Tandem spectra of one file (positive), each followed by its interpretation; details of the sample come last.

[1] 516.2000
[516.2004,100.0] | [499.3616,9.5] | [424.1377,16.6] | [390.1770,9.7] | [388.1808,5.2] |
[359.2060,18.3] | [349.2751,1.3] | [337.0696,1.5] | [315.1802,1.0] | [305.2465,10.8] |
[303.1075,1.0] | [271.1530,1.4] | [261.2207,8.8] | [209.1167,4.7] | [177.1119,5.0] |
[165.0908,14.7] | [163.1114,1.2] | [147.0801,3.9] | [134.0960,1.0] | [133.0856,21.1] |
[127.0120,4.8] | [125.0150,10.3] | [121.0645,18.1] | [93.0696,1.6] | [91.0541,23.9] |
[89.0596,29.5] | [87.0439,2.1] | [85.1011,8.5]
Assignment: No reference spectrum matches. Formula: undetermined. Low-mass fragments fit 93.0696 C7H9+, 91.0541 C7H7+, 89.0596 C4H9O2+, 87.0439 C4H7O2+, 85.1011 C6H13+. It comes off at 5.8 min.

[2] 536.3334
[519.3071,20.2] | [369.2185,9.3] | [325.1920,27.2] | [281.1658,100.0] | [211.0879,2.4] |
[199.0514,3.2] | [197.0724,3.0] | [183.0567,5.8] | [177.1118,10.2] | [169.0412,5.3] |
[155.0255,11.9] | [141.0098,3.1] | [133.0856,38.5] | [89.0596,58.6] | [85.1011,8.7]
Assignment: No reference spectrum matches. Formula: undetermined. Mass differences fit NH3 to 519.3071. Low-mass fragments fit 89.0596 C4H9O2+, 85.1011 C6H13+. It comes off at 5.8 min.

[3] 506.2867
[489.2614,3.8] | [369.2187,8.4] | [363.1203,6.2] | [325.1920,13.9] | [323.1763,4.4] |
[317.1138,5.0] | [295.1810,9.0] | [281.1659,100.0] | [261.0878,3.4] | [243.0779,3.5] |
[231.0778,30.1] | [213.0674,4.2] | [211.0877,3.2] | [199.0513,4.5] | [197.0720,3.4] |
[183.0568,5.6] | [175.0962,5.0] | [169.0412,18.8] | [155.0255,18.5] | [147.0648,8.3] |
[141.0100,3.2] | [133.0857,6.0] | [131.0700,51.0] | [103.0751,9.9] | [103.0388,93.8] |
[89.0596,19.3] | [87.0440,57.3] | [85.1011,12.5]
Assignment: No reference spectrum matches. Formula candidates: C24H45NO8P+ (score 0.40, explains 100%). Low-mass fragments fit 133.0857 C6H13O3+, 131.0700 C6H11O3+, 103.0388 C4H7O3+, 89.0596 C4H9O2+, 87.0440 C4H7O2+, 85.1011 C6H13+. It comes off at 5.8 min.

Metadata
Organism: Homo sapiens
MS platform: Q Exactive
Study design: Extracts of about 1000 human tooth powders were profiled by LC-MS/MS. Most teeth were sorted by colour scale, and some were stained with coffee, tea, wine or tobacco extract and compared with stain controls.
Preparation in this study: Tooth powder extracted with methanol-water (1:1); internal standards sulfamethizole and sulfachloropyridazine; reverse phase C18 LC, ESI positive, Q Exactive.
Extract: methanol-water (1:1)
Clinical group: no disease reported
Method: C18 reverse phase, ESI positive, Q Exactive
Material: tooth powder
Study: phase2 1000 teeth
Tags: Teeth, Stains
Accession: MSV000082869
